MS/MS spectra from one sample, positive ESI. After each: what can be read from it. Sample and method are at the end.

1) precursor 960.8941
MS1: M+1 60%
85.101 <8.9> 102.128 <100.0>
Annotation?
Tentative composition C61H118NO6+. Retention time: 10.7 min. Energy setting: 30.
Peak assignments: m/z 85.101 C6H13+

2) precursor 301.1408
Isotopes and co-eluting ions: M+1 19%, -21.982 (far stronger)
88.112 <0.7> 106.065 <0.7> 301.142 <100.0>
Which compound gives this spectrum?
The ion is C16H22NaO4+. This ion alone may not settle the call. Retention time: 10.8 min. Energy setting: 30.

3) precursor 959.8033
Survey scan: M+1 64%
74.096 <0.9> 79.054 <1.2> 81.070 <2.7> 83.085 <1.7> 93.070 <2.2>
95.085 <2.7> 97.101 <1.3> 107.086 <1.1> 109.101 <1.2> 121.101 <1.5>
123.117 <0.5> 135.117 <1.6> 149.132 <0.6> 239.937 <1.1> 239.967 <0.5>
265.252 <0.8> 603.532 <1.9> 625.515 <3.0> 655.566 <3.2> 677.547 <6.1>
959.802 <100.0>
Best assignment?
Ion C61H108NaO6+, likely [M+Na]+ of C61H108O6; structure open. Class: Glycerolipids. Retention time: 10.9 min. Energy setting: 30.
Peak assignments: m/z 959.802 C61H108NaO6+ (precursor) | m/z 677.547 C43H74NaO4+ | m/z 655.566 C43H75O4+ | m/z 625.515 C39H70NaO4+ | m/z 603.532 C37H72NaO4+ | m/z 265.252 C18H33O+ | m/z 149.132 C11H17+ | m/z 135.117 C10H15+ | m/z 123.117 C9H15+ | m/z 121.101 C9H13+ | m/z 109.101 C8H13+ | m/z 107.086 C8H11+ | m/z 97.101 C7H13+ | m/z 95.085 C7H11+ | m/z 93.070 C7H9+ | m/z 83.085 C6H11+ | m/z 81.070 C6H9+ | m/z 79.054 C6H7+

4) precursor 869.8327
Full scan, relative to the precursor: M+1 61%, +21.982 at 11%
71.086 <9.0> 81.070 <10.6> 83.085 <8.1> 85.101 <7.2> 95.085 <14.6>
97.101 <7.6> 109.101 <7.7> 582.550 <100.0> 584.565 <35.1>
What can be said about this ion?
Fragments with one fitting formula: 109.101 C8H13+, 97.101 C7H13+, 95.085 C7H11+, 85.101 C6H13+, 83.085 C6H11+, 81.070 C6H9+, 71.086 C5H11+. Retention time: 10.9 min. Energy setting: 30.

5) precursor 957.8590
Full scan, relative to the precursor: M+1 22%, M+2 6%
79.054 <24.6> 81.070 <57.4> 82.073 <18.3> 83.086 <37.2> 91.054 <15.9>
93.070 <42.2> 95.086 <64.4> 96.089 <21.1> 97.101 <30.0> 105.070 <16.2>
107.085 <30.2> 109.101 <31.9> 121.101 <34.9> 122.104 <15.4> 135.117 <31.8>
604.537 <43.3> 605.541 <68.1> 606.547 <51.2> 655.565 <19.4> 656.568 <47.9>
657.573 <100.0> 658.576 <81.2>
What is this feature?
Fragments with one fitting formula: 135.117 C10H15+, 121.101 C9H13+, 109.101 C8H13+, 107.085 C8H11+, 105.070 C8H9+, 97.101 C7H13+, 95.086 C7H11+, 93.070 C7H9+, 91.054 C7H7+, 83.086 C6H11+, 81.070 C6H9+, 79.054 C6H7+. Possible markers: 91.054 (benzyl or tropylium). Retention time: 10.9 min. Energy setting: 30.

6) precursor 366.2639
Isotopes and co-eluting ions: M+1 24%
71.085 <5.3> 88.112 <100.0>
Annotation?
Tentative composition C21H36NO4+. Retention time: 11.0 min. Energy setting: 30.
Peak assignments: m/z 88.112 C5H14N+ | m/z 71.085 C5H11+

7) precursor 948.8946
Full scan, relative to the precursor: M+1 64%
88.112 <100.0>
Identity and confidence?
Tentative composition C60H118NO6+. Retention time: 11.1 min. Energy setting: 30.

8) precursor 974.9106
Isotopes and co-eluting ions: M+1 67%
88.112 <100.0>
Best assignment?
Tentative composition C62H120NO6+. Retention time: 11.1 min. Energy setting: 30.

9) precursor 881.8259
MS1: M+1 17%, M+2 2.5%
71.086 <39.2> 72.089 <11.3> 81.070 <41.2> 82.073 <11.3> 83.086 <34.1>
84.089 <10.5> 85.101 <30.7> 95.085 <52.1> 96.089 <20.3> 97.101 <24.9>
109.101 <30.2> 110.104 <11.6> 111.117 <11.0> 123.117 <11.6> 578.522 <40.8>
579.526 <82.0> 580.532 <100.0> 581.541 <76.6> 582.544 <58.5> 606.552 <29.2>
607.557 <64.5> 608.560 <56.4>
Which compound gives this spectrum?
Tentative composition C54H109N2O6+. This ion alone may not settle the call. Retention time: 11.1 min. Energy setting: 30.

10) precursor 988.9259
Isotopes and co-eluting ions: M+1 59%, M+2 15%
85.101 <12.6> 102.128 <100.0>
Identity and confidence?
Tentative composition C63H122NO6+. Class: Glycerolipids. Retention time: 11.1 min. Energy setting: 30.
Peak assignments: m/z 85.101 C6H13+

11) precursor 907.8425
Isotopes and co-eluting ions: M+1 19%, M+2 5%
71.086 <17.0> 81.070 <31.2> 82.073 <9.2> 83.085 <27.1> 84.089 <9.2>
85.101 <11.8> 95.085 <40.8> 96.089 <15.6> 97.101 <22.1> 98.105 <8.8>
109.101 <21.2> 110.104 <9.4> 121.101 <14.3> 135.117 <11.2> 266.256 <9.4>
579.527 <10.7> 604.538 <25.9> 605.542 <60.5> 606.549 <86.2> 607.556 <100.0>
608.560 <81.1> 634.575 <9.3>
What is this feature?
The ion is C56H111N2O6+. This ion alone may not settle the call. Retention time: 11.1 min. Energy setting: 30.
Peak assignments: m/z 634.575 C40H76NO4+ | m/z 608.560 C38H74NO4+ | m/z 135.117 C10H15+ | m/z 121.101 C9H13+ | m/z 109.101 C8H13+ | m/z 97.101 C7H13+ | m/z 95.085 C7H11+ | m/z 85.101 C6H13+ | m/z 83.085 C6H11+ | m/z 81.070 C6H9+ | m/z 71.086 C5H11+

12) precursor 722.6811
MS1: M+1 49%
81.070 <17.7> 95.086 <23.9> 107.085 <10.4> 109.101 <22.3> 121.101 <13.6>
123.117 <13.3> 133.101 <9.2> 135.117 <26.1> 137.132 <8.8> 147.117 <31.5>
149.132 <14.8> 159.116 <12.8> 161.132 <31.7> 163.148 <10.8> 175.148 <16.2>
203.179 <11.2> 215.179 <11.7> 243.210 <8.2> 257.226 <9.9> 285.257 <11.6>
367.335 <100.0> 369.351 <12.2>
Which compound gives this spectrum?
A weak lead: CE 22:2, C49H84O2, [M+NH4]+. Retention time: 11.2 min. Energy setting: 30.
Peak assignments: m/z 369.351 C27H45+ | m/z 367.335 C27H43+ | m/z 285.257 C21H33+ | m/z 257.226 C19H29+ | m/z 243.210 C18H27+ | m/z 215.179 C16H23+ | m/z 203.179 C15H23+ | m/z 175.148 C13H19+ | m/z 163.148 C12H19+ | m/z 161.132 C12H17+ | m/z 159.116 C12H15+ | m/z 149.132 C11H17+ | m/z 147.117 C11H15+ | m/z 137.132 C10H17+ | m/z 135.117 C10H15+ | m/z 133.101 C10H13+ | m/z 123.117 C9H15+ | m/z 121.101 C9H13+ | m/z 109.101 C8H13+ | m/z 107.085 C8H11+ | m/z 95.086 C7H11+ | m/z 81.070 C6H9+

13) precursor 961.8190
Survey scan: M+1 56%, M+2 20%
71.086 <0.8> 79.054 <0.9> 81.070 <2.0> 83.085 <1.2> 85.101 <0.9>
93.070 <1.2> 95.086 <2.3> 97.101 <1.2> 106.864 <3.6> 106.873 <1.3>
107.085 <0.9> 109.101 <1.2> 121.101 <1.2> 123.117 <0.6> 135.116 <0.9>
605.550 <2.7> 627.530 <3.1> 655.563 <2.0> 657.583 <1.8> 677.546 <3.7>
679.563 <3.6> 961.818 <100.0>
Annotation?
Tentative composition C61H110NaO6+. Retention time: 11.3 min. Energy setting: 30.
Peak assignments: m/z 961.818 C61H110NaO6+ (precursor) | m/z 679.563 C43H76NaO4+ | m/z 677.546 C43H74NaO4+ | m/z 657.583 C43H77O4+ | m/z 655.563 C41H76NaO4+ | m/z 627.530 C39H72NaO4+ | m/z 605.550 C39H73O4+ | m/z 135.116 C10H15+ | m/z 123.117 C9H15+ | m/z 121.101 C9H13+ | m/z 109.101 C8H13+ | m/z 107.085 C8H11+ | m/z 97.101 C7H13+ | m/z 95.086 C7H11+ | m/z 93.070 C7H9+ | m/z 85.101 C6H13+ | m/z 83.085 C6H11+ | m/z 81.070 C6H9+ | m/z 79.054 C6H7+ | m/z 71.086 C5H11+

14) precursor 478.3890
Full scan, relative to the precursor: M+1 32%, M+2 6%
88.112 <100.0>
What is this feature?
Tentative composition C29H52NO4+. Retention time: 11.3 min. Energy setting: 30.
Peak assignments: m/z 88.112 C5H14N+

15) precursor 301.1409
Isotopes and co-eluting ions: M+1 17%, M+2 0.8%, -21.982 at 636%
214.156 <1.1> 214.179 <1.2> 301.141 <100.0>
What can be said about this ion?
The ion is C16H22NaO4+. This ion alone may not settle the call. Retention time: 11.3 min. Energy setting: 30.

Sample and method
Species: Homo sapiens
MS platform: Thermo Q Exactive HF hybrid Orbitrap
Method: reversed phase C18, positive mode
Mass range: lowmz
Treatment: fatty acid supplementation
Material: iPSC-derived cardiomyocytes
Time: 6 days
Genotype: HADHA mutant
Study: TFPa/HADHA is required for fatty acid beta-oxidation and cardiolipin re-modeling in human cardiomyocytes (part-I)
